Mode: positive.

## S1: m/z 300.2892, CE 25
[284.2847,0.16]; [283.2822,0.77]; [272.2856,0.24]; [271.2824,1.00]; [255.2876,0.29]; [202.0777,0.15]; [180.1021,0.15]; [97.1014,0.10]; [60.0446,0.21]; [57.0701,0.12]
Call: Ion formula probably C18H38NO2+. Some main peaks are unassigned, so the spectrum may be mixed. RT = 1025 s

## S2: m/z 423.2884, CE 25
[423.2884,0.21] "C20H43N2O5S+ precursor"; [241.2353,0.11]; [240.2321,1.00] "C15H30NO+"; [202.0777,0.04]
Call: [M+H]+ of C20H42N2O5S; probably CCCCCCCCCCCC(=O)NCCC[N+](C)(C)CC(O)CS(=O)(=O)[O-] or a near isomer. Likely class: Fatty Acyls. Estimated probability 0.78. RT = 1039 s.
Possible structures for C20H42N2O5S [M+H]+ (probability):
  CCCCCCCCCCCC(=O)NCCC[N+](C)(C)CC(O)CS(=O)(=O)[O-] 78%
  not listed 22%

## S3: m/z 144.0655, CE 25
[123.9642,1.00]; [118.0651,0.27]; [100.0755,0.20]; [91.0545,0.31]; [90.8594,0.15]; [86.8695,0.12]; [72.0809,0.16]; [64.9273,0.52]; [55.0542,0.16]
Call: Small ions: 100.0755 C5H10NO+, 91.0545 C7H7+, 72.0809 C4H10N+, 55.0542 C4H7+. Formula: undetermined. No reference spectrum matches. The spectrum may be mixed. RT = 1043 s

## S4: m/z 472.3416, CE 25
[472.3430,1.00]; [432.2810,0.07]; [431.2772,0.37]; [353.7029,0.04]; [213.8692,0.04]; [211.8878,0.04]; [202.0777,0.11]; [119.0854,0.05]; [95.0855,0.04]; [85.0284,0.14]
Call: Small ions: 119.0854 C9H11+, 95.0855 C7H11+, 85.0284 C4H5O2+. Formula: undetermined. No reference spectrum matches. RT = 1053 s

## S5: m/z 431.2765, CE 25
[431.2776,1.00] "C24H40NaO5+ precursor"; [415.2551,0.02]; [414.3094,0.02]; [413.3058,0.11]; [395.2946,0.03]; [373.2746,0.09] "C24H37O3+"; [355.2639,0.23] "C24H35O2+"; [253.1960,0.02]; [202.0777,0.05]; [157.0856,0.02] "C8H13O3+"
Call: [M+Na]+ of C24H40O5; probably cholic acid, CC(CCC(=O)O)C1CCC2C3C(O)CC4CC(O)CCC4(C)C3CC(O)C12C or a near isomer. Likely class: Steroids and steroid derivatives. Estimated probability 0.80. RT = 1057 s.
Possible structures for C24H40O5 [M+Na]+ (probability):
  cholic acid, CC(CCC(=O)O)C1CCC2C3C(O)CC4CC(O)CCC4(C)C3CC(O)C12C 23%
  3alpha,11beta,12beta-Trihydroxy-5beta-cholan-24-oic Acid, CC(CCC(=O)O)C1CCC2C3CCC4CC(O)CCC4(C)C3C(O)C(O)C12C 9%
  1,3,12-Trihydroxycholan-24-oic acid, CC(CCC(=O)O)C1CCC2C3CCC4CC(O)CC(O)C4(C)C3CC(O)C12C 7%
  3alpha,12alpha,15alpha-Trihydroxy-5beta-cholan-24-oic Acid, CC(CCC(=O)O)C1CC(O)C2C3CCC4CC(O)CCC4(C)C3CC(O)C12C 6%
  avicholic acid, CC(CCC(=O)O)C1C(O)CC2C3C(O)CC4CC(O)CCC4(C)C3CCC21C 5%
  not listed 50%

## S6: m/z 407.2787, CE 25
[389.2680,0.10] "C24H37O4+"; [372.2621,0.21]; [371.2582,1.00] "C24H35O3+"; [354.2507,0.07]; [353.2474,0.48] "C24H33O2+"; [336.2416,0.03]; [335.2373,0.18] "C24H31O+"; [317.2272,0.03]; [259.1689,0.04]; [202.0777,0.08]
Call: [M+H]+ of C24H38O5; probably 3-alpha-7-beta-12-keto, CC(CCC(=O)O)C1CCC2C3C(O)CC4CC(O)CCC4(C)C3CC(=O)C12C or a near isomer. Likely class: Steroids and steroid derivatives. Estimated probability 0.83. RT = 1062 s.
Possible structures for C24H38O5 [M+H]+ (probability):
  3-alpha-7-beta-12-keto, CC(CCC(=O)O)C1CCC2C3C(O)CC4CC(O)CCC4(C)C3CC(=O)C12C 30%
  3alpha,12beta-Dihydroxy-11-oxo-5beta-cholan-24-oic Acid, CC(CCC(=O)O)C1CCC2C3CCC4CC(O)CCC4(C)C3C(=O)C(O)C12C 4%
  3alpha,9alpha-Dihydroxy-11-oxo-5beta-cholan-24-oic Acid, CC(CCC(=O)O)C1CCC2C3CCC4CC(O)CCC4(C)C3(O)C(=O)CC12C 3%
  CC(CCC(=O)O)C1CCC2C3C(O)C(=O)C4CC(O)CCC4(C)C3CCC12C 3%
  not listed 60%

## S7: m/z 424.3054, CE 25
[424.3055,0.22] "C24H42NO5+ precursor"; [389.2674,0.05] "C24H37O4+"; [372.2610,0.18]; [371.2579,1.00] "C24H35O3+"; [354.2511,0.05]; [353.2472,0.28] "C24H33O2+"; [335.2369,0.09] "C24H31O+"; [202.0777,0.04]
Call: Tentatively 7-Ketodeoxycholic acid, CC(CCC(=O)O)C1CCC2C3C(=O)CC4CC(O)CCC4(C)C3CC(O)C12C (C24H38O5, [M+NH4]+). Likely class: Steroids and steroid derivatives. Estimated probability 0.55. RT = 1063 s.
Possible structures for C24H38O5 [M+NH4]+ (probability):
  7-Ketodeoxycholic acid, CC(CCC(=O)O)C1CCC2C3C(=O)CC4CC(O)CCC4(C)C3CC(O)C12C 55%
  CC(CCC(=O)O)C1CCC2C3C(O)CC4CC(O)CCC4(C)C3C(=O)CC12C 4%
  not listed 41%

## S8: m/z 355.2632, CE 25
[355.2636,1.00] "C24H35O2+ precursor"; [331.9168,0.06]; [308.9003,0.11]; [273.1852,0.05] "C18H25O2+"; [202.0777,0.10]; [159.1168,0.10] "C12H15+"; [147.1165,0.08] "C11H15+"; [145.1010,0.07] "C11H13+"; [133.1010,0.07] "C10H13+"; [107.0857,0.06] "C8H11+"
Call: Ion formula probably C24H35O2+. Estimated probability 0.70. RT = 1107 s

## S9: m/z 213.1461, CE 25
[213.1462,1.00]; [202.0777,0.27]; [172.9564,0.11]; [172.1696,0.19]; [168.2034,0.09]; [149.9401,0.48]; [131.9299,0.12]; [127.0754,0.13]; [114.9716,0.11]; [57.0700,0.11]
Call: Small ions: 57.0700 C4H9+. Formula: undetermined. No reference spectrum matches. RT = 1112 s

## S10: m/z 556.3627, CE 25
[520.3422,0.17] "C33H46NO4+"; [503.3354,0.34]; [502.3328,1.00] "C33H44NO3+"; [338.2556,0.17]; [337.2527,1.00] "C24H33O+"; [319.2414,0.29] "C24H31+"; [227.1426,0.17] "C16H19O+"; [202.0777,0.33]; [166.0862,0.96] "C9H12NO2+"; [120.0806,0.23] "C8H10N+"
Call: [M+H]+ of C33H49NO6; probably Phe-CA, CC(CCC(=O)NC(Cc1ccccc1)C(=O)O)C1CCC2C3C(O)CC4CC(O)CCC4(C)C3CC(O)C12C or a near isomer. Likely class: Steroids and steroid derivatives. Estimated probability 0.73. RT = 1125 s.
Possible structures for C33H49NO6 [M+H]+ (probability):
  Phe-CA, CC(CCC(=O)NC(Cc1ccccc1)C(=O)O)C1CCC2C3C(O)CC4CC(O)CCC4(C)C3CC(O)C12C 31%
  CCOC(=O)c1ccc(NC(=O)CCC(C)C2CCC3C4C(O)CC5CC(O)CCC5(C)C4CC(O)C23C)cc1 5%
  COC(=O)C(NC(=O)CCC(C)C1CCC2C3C(O)CC4CC(O)CCC4(C)C3CC(O)C12C)c1ccccc1 5%
  CCOC(=O)c1cccc(NC(=O)CCC(C)C2CCC3C4C(O)CC5CC(O)CCC5(C)C4CC(O)C23C)c1 5%
  not listed 54%

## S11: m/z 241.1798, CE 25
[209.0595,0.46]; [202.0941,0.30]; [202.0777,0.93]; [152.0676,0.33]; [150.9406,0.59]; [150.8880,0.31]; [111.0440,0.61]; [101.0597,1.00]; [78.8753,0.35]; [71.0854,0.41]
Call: The ion is C14H25O3+. This scan alone may not settle the call. Some main peaks are unassigned, so the spectrum may be mixed. RT = 1132 s

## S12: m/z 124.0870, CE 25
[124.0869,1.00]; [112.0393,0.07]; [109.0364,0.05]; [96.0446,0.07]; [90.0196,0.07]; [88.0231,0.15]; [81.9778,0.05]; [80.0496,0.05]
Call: Ion formula probably C6H10N3+. The call may need more than this one scan. RT = 1133 s

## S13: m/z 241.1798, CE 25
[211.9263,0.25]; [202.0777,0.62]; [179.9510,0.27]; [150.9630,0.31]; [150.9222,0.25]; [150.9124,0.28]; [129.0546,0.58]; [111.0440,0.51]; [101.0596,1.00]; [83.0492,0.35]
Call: The ion is C14H25O3+. Some main peaks are unassigned, so the spectrum may be mixed. RT = 1193 s

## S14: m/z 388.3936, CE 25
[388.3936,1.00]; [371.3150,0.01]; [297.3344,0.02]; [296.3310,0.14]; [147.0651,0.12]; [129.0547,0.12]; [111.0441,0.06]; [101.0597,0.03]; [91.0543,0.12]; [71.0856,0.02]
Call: [M]+ of C27H50N; probably N-Benzyldimethylstearyl ammonium, CCCCCCCCCCCCCCCCCC[N+](C)(C)Cc1ccccc1 or a near isomer. RT = 1223 s

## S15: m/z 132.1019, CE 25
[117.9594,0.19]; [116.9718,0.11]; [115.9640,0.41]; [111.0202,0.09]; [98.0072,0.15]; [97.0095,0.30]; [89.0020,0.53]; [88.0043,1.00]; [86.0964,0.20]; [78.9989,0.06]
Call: C6H14NO2+; most likely C6H13NO2 as [M+H]+. No structure assigned. Some main peaks are unassigned, so the spectrum may be mixed. RT = 1266 s

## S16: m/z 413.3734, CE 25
[413.3745,1.00] "C24H49N2O3+ precursor"; [396.4208,0.14]; [350.3424,0.11] "C23H44NO+"; [202.0777,0.11]; [147.1126,0.12] "C6H15N2O2+"; [130.0863,0.15] "C6H12NO2+"; [129.0544,0.06] "C6H9O3+"; [111.0442,0.06] "C6H7O2+"; [84.0807,0.83] "C5H10N+"; [71.0856,0.07] "C5H11+"
Call: [M+H]+ of C24H48N2O3; probably Lys-C18:0, CCCCCCCCCCCCCCCCCC(=O)NC(CCCCN)C(=O)O or a near isomer. Likely class: Carboxylic acids and derivatives. Estimated probability 0.73. RT = 1311 s.
Possible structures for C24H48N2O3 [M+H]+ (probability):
  Lys-C18:0, CCCCCCCCCCCCCCCCCC(=O)NC(CCCCN)C(=O)O 35%
  2-amino-6-(octadecanoylamino)hexanoic acid, CCCCCCCCCCCCCCCCCC(=O)NCCCCC(N)C(=O)O 20%
  not listed 45%

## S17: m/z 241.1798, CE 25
[202.0777,0.53]; [150.9346,0.21]; [150.9278,0.22]; [148.0812,0.22]; [129.0547,0.22] "C6H9O3+"; [111.0440,0.54] "C6H7O2+"; [101.0596,1.00] "C5H9O2+"; [83.0494,0.26] "C5H7O+"; [57.0699,0.21] "C4H9+"; [55.0543,0.26] "C4H7+"
Call: Ion formula probably C14H25O3+. This scan alone may not settle the call. Estimated probability 0.69. RT = 1328 s

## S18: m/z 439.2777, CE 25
[439.2774,1.00] "C21H40N2NaO6+ precursor"; [421.2674,0.04] "C21H38N2NaO5+"; [352.2458,0.08] "C18H35NNaO4+"; [277.1649,0.02] "C13H25O6+"; [202.0777,0.05]; [201.9032,0.02]; [158.1624,0.02]; [150.9386,0.03]; [150.9324,0.04]; [128.0319,0.07] "C3H7NNaO3+"
Call: Ion formula probably C21H40N2NaO6+. Estimated probability 0.72. RT = 1352 s

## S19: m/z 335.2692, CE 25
[335.2691,1.00] "C20H35N2O2+ precursor"; [317.2583,0.12] "C20H33N2O+"; [202.0777,0.07]; [162.8240,0.03]; [62.0528,0.02]
Call: Ion formula probably C20H35N2O2+. Estimated probability 0.88. RT = 1387 s

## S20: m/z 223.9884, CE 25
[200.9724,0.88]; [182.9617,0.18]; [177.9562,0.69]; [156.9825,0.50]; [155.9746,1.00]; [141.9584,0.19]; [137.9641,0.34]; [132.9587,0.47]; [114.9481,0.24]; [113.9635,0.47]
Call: Reads as inorganic or metal-containing ion. Estimated probability 0.80. RT = 1390 s

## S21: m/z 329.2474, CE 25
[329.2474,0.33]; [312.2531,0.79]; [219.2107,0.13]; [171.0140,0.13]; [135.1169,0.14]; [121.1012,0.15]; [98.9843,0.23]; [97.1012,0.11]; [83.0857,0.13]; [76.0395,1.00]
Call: Ion formula probably C22H33O2+. The call may need more than this one scan. Some main peaks are unassigned, so the spectrum may be mixed. RT = 1409 s

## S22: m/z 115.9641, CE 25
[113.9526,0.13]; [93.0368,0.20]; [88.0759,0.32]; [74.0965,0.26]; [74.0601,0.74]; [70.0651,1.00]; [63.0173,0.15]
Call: Formula: undetermined. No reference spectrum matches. RT = 1412 s

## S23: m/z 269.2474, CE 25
[233.2266,0.65] "C17H29+"; [202.0777,1.00]; [163.1479,0.63]; [149.1322,0.69]; [121.1009,0.52] "C9H13+"; [109.1012,0.54] "C8H13+"; [95.0856,0.66] "C7H11+"; [83.0855,0.52] "C6H11+"; [81.0700,0.54] "C6H9+"; [57.0700,0.55] "C4H9+"
Call: Ion formula probably C17H33O2+. Estimated probability 0.89. RT = 1414 s

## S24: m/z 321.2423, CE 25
[303.2317,0.12] "C20H31O2+"; [205.1587,1.00] "C14H21O+"; [202.0777,0.26]; [191.8376,0.10]; [150.9343,0.15]; [111.8618,0.09]
Call: Ion formula probably C20H33O3+. Estimated probability 0.86. RT = 1449 s

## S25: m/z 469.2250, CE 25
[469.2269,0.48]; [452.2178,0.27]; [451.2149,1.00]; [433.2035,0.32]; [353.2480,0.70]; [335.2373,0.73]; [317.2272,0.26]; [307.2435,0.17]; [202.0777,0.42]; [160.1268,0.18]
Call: Precursor loses H2O to 451.2149, 2 H2O to 433.2035. Formula: undetermined. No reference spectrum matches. RT = 1466 s

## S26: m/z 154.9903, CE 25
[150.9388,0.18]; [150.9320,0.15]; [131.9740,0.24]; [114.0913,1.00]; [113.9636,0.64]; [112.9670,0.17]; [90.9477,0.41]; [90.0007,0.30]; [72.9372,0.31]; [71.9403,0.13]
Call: Formula: undetermined. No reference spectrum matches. RT = 1478 s

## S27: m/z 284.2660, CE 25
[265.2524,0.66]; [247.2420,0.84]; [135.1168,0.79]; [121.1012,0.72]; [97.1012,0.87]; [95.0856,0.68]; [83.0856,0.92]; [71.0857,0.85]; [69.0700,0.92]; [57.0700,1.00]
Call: The ion is C18H35O2+. What was isolated is the M+1 isotope of that ion. Estimated probability 0.95. RT = 1491 s

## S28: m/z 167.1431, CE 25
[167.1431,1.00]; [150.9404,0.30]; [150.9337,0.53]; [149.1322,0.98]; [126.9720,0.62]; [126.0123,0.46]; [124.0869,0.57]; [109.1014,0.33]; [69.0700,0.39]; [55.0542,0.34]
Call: Ion formula probably C11H19O+. RT = 1494 s

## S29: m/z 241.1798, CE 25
[223.2075,0.29]; [202.0777,0.64]; [163.1478,0.40] "C12H19+"; [129.0546,0.31] "C6H9O3+"; [111.0441,0.38] "C6H7O2+"; [101.0596,1.00] "C5H9O2+"; [83.0856,0.45] "C6H11+"; [69.0699,0.40] "C5H9+"; [57.0700,0.39] "C4H9+"; [55.0543,0.34] "C4H7+"
Call: Ion formula probably C14H25O3+. Estimated probability 0.55. RT = 1495 s

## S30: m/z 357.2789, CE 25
[357.2792,1.00] "C24H37O2+ precursor"; [215.1792,0.10] "C16H23+"; [202.0777,0.16]; [161.1329,0.11] "C12H17+"; [149.1327,0.12] "C11H17+"; [147.1166,0.09] "C11H15+"; [135.1168,0.16] "C10H15+"; [121.1013,0.12] "C9H13+"; [95.0857,0.08] "C7H11+"; [81.0699,0.08] "C6H9+"
Call: Ion formula probably C24H37O2+. Estimated probability 0.55. RT = 1513 s

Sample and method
Species: Homo sapiens
Acquired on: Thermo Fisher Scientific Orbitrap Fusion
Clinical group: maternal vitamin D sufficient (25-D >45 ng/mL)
Extract: methanol
Material: infant stool
This injection: sample source: Infant Stool MS Ionization; vitamin d status: High; chromatography: Reversed phase; Phenomenex Luna C18 (100 mm x 1 mm, 3-micron, 100 angstrom Pore)
Data set: Maternal Vitamin D Status Influences Neuroactive Metabolites in Breast Milk and Shapes the Infant Gut Metabolome
